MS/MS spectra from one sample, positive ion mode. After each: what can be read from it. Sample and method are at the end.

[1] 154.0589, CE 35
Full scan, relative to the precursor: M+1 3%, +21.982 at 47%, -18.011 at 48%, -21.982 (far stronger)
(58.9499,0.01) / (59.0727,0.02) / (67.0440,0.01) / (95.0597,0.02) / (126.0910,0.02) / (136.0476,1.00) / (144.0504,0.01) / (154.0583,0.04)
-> [M+Na]+ of C4H9N3O2, probably Creatine, CN(CC(=O)O)C(=N)N. Confidence 0.72. Eluted at 479 s.
Structure candidates for C4H9N3O2 [M+Na]+, most likely first: Creatine, CN(CC(=O)O)C(=N)N (0.72) | something else (0.28)
Peak assignments: 136.0476 C4H7N3NaO+ | 154.0583 C4H9N3NaO2+ (precursor)

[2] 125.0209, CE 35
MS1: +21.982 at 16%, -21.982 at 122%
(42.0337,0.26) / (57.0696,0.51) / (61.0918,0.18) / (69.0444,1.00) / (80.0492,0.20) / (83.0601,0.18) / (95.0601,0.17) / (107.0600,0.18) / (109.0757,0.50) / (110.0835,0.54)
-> The ion is C4H6NaO3+. Another ion of the same compound would help confirm this. Much of the strong signal is not assigned to this ion. Eluted at 476 s.

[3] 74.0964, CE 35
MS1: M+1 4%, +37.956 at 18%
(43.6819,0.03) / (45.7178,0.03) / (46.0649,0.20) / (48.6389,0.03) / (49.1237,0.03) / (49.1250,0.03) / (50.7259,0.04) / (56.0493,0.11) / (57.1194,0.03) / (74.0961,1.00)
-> The ion is C4H12N+. Eluted at 475 s.

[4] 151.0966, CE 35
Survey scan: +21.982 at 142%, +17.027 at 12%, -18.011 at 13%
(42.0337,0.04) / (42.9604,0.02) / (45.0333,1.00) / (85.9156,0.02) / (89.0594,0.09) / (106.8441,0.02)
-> [M+H]+ of C6H14O4, probably Triethylene glycol, OCCOCCOCCO. Class: Organooxygen compounds. Confidence 0.77. Eluted at 472 s.
Structure candidates for C6H14O4 [M+H]+, most likely first: Triethylene glycol, OCCOCCOCCO (0.77) | something else (0.23)
Peak assignments: 45.0333 C2H5O+ | 89.0594 C4H9O2+ (piece *CCOCCO)

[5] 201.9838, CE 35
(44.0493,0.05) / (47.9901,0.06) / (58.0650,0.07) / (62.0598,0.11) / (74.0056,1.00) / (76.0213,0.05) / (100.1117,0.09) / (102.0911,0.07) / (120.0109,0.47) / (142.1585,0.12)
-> [M+H]+ of C3H7NO5S2, probably Cysteine-S-sulfate, NC(CSS(=O)(=O)O)C(=O)O. Class: Carboxylic acids and derivatives. Confidence 0.77. Eluted at 461 s.
Structure candidates for C3H7NO5S2 [M+H]+, most likely first: Cysteine-S-sulfate, NC(CSS(=O)(=O)O)C(=O)O (0.77) | something else (0.23)
Peak assignments: 44.0493 C2H6N+ | 58.0650 C3H8N+ | 62.0598 C2H8NO+ | 74.0056 C2H4NS+ | 76.0213 C2H6NS+ | 120.0109 C3H6NO2S+

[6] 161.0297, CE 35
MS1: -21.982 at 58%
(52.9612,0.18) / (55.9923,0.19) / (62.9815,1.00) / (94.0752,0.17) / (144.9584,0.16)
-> Likely inorganic or metal-containing ion. Confidence 0.65. Eluted at 464 s.

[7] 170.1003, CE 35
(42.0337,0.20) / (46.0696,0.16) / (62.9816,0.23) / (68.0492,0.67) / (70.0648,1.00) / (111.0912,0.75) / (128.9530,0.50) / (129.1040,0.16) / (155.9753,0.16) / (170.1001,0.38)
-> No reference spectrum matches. Formula: undetermined. Low-mass fragments fit 70.0648 C4H8N+, 68.0492 C4H6N+, 42.0337 C2H4N+. Commonly read as 70.0648 (proline immonium), though other structures fit. Eluted at 465 s.

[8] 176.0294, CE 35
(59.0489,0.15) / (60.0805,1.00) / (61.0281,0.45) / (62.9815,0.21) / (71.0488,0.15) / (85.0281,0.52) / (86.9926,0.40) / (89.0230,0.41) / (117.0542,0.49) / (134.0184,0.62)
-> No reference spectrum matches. Formula: undetermined. Losses from the precursor: C2H2O to 134.0184. The spectrum may be mixed. Eluted at 479 s.

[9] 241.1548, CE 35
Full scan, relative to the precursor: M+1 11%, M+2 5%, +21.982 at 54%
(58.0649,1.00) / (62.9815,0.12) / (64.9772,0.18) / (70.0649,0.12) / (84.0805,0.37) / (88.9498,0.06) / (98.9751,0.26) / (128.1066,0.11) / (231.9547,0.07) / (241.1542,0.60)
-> Tentative composition C12H21N2O3+. Confidence 0.66. Eluted at 464 s.
Structure candidates for C12H21N2O3 [M]+, most likely first: N,N-dimethyl-prolyl-proline, C[N+]1(C)CCCC1C(=O)N1CCCC1C(=O)O (0.17) | something else (0.83)
Peak assignments: 58.0649 C3H8N+ | 70.0649 C4H8N+ | 84.0805 C5H10N+ | 128.1066 C7H14NO+ | 241.1542 C12H21N2O3+ (precursor)

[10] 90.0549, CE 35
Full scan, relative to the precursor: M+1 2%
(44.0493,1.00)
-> C3H8NO2+; most likely C3H7NO2 as [M+H]+. No structure assigned. Class: Carboxylic acids and derivatives. A better scan would help confirm this. Confidence 0.92. Eluted at 476 s.
Structure candidates for C3H7NO2 [M+H]+, most likely first: Alanine, CC(N)C(=O)O (0.29) | Sarcosine, CNCC(=O)O (0.11) | something else (0.60)
Peak assignments: 44.0493 C2H6N+

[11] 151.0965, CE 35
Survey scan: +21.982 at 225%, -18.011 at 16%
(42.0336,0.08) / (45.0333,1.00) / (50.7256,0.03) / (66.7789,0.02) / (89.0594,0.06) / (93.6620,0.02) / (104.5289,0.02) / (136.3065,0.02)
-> [M+H]+ of C6H14O4, probably Triethylene glycol, OCCOCCOCCO. Confidence 0.77. Eluted at 465 s.
Structure candidates for C6H14O4 [M+H]+, most likely first: Triethylene glycol, OCCOCCOCCO (0.77) | something else (0.23)
Peak assignments: 45.0333 C2H5O+ | 89.0594 C4H9O2+ (piece *CCOCCO)

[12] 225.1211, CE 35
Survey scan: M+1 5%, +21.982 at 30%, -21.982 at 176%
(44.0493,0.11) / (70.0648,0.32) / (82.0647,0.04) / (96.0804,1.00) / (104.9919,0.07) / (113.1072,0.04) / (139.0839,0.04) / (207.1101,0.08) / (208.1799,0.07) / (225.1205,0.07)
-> [M+Na]+ of C9H18N2O3; best candidate, uncertain: N-Acetylisoputreanine, CC(=O)NCCCNCCCC(=O)O. Class: Carboxylic acids and derivatives. Another ion of the same compound would help confirm this. Confidence 0.62. Eluted at 467 s.
Peak assignments: 44.0493 C2H6N+ | 70.0648 C4H8N+ | 96.0804 C6H10N+ | 139.0839 C5H12N2NaO+ | 207.1101 C9H16N2NaO2+ | 225.1205 C9H18N2NaO3+ (precursor)

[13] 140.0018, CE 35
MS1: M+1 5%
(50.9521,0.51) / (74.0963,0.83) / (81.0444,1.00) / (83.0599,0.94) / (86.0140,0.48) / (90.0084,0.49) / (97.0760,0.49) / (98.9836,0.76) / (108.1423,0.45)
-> Likely inorganic or metal-containing ion. A better scan would help confirm this. Confidence 0.78. Eluted at 474 s.

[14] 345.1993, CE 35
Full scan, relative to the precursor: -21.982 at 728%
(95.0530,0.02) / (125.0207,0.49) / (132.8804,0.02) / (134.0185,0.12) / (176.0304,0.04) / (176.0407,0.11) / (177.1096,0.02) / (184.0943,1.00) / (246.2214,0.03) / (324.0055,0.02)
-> [2M+Na]+ of C7H15NO3; best candidate, uncertain: Carnitine, C[N+](C)(C)CC(O)CC(=O)O. Another ion of the same compound would help confirm this. Confidence 0.66. Eluted at 478 s.
Peak assignments: 125.0207 C4H6NaO3+ | 184.0943 C7H15NNaO3+

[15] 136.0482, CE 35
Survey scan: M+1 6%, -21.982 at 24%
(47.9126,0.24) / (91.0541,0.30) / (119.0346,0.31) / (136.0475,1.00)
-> Tentative composition C4H7N3NaO+. Another ion of the same compound would help confirm this. Eluted at 479 s.

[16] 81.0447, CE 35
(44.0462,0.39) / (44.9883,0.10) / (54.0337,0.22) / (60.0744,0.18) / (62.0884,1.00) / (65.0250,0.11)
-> Tentative composition C4H5N2+. This spectrum alone may not be enough to confirm it. Much of the strong signal is not assigned to this ion. The spectrum may be mixed. Eluted at 473 s.

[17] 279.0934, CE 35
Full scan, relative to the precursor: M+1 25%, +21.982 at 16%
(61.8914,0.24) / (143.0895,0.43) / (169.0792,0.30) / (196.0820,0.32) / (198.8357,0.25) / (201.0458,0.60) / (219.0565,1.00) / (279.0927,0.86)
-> Tentative composition C18H16OP+. Much of the strong signal is not assigned to this ion. Eluted at 472 s.

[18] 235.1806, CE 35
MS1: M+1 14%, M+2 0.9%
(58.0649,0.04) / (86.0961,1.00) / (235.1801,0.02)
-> C14H23N2O+; most likely C14H22N2O as [M+H]+. No structure assigned. Confidence 0.99. Eluted at 471 s.
Peak assignments: 86.0961 C5H12N+ | 235.1801 C14H23N2O+ (precursor)

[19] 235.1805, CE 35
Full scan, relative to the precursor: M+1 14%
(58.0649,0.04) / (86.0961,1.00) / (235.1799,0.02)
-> C14H23N2O+; most likely C14H22N2O as [M+H]+. No structure assigned. Confidence 0.99. Eluted at 476 s.
Peak assignments: 86.0961 C5H12N+ | 235.1799 C14H23N2O+ (precursor)

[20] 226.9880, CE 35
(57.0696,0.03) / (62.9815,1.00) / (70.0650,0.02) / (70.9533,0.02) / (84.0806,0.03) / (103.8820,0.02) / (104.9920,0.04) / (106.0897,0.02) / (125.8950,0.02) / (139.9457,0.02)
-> Likely inorganic or metal-containing ion. Confidence 0.80. Eluted at 462 s.

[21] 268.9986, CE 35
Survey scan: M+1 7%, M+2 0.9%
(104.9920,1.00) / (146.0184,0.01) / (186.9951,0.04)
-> Reads as salt cluster ion (C6H9O6Na4+). A better scan would help confirm this. Confidence 0.95. Eluted at 469 s.

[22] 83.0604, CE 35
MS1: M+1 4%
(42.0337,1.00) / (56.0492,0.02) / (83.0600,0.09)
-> The ion is C4H7N2+. Confidence 0.99. Eluted at 474 s.
Peak assignments: 42.0337 C2H4N+ | 83.0600 C4H7N2+ (precursor)

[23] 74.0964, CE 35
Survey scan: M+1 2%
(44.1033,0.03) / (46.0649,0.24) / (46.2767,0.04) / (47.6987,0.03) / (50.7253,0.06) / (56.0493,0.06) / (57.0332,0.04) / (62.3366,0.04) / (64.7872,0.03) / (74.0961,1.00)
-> The ion is C4H12N+. Eluted at 470 s.

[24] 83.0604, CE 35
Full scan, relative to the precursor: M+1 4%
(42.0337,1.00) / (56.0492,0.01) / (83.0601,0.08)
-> The ion is C4H7N2+. Confidence 0.99. Eluted at 469 s.
Peak assignments: 42.0337 C2H4N+ | 83.0601 C4H7N2+ (precursor)

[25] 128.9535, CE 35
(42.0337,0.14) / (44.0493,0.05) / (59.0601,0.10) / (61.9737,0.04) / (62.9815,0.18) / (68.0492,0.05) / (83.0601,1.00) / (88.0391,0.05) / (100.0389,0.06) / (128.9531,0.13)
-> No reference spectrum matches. Formula: undetermined. Eluted at 468 s.

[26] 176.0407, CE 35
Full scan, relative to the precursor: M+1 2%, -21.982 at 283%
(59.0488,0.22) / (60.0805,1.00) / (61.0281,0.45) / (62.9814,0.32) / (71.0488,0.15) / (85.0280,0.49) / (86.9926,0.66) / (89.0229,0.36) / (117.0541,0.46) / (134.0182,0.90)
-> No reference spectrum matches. Formula: undetermined. Low-mass fragments fit 85.0280 C4H5O2+. Commonly read as 85.0280 (the acylcarnitine marker), though other structures fit. Eluted at 479 s.

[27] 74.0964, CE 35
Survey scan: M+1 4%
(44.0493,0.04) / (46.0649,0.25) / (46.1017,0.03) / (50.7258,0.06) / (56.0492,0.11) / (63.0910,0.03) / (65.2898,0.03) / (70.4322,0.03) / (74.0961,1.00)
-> The ion is C4H12N+. Eluted at 465 s.

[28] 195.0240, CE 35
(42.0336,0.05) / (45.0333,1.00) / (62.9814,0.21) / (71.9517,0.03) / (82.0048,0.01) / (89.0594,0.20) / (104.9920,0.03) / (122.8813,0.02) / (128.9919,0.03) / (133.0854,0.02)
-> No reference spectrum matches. Candidate ion formulas, none certain: C6H12O3PS+, score 0.32. The spectrum may be mixed. Eluted at 471 s.

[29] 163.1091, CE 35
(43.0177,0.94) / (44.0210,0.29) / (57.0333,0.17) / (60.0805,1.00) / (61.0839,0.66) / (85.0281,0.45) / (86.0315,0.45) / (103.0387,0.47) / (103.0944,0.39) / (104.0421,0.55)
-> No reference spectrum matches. Formula: undetermined. Low-mass fragments fit 103.0387 C4H7O3+, 60.0805 C3H10N+, 57.0333 C3H5O+, 43.0177 C2H3O+. The spectrum may be mixed. Eluted at 477 s.

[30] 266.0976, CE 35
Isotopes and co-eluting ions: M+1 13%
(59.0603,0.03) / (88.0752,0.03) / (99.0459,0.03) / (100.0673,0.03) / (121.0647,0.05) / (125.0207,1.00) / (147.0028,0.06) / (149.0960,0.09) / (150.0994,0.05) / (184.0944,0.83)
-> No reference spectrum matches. Formula: undetermined. Low-mass fragments fit 149.0960 C10H13O+, 121.0647 C8H9O+. Eluted at 476 s.

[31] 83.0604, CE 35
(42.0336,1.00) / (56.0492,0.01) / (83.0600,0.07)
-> The ion is C4H7N2+. Confidence 0.99. Eluted at 464 s.
Peak assignments: 42.0336 C2H4N+ | 83.0600 C4H7N2+ (precursor)

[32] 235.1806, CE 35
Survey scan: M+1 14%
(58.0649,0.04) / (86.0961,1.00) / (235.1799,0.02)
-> C14H23N2O+; most likely C14H22N2O as [M+H]+. No structure assigned. Confidence 0.99. Eluted at 466 s.
Peak assignments: 86.0961 C5H12N+ | 235.1799 C14H23N2O+ (precursor)

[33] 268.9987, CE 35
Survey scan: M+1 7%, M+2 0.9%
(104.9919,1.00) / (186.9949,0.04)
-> Reads as salt cluster ion (C6H9O6Na4+). Confidence 0.97. Eluted at 464 s.

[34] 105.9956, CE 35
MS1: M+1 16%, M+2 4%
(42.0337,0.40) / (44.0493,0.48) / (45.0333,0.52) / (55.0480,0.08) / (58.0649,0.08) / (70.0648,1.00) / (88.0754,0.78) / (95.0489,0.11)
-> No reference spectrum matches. Formula: undetermined. Low-mass fragments fit 42.0337 C2H4N+. Eluted at 467 s.

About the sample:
Species: Homo sapiens
Instrument: Thermo Orbitrap Fusion Lumos Tribrid
Clinical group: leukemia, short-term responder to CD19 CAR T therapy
Time: day 28 after CAR T infusion
Material: bone marrow serum
Treatment: CD19 CAR T cell therapy
Method: HILIC positive
Sample metadata: sample source: Bone marrow serum
Study: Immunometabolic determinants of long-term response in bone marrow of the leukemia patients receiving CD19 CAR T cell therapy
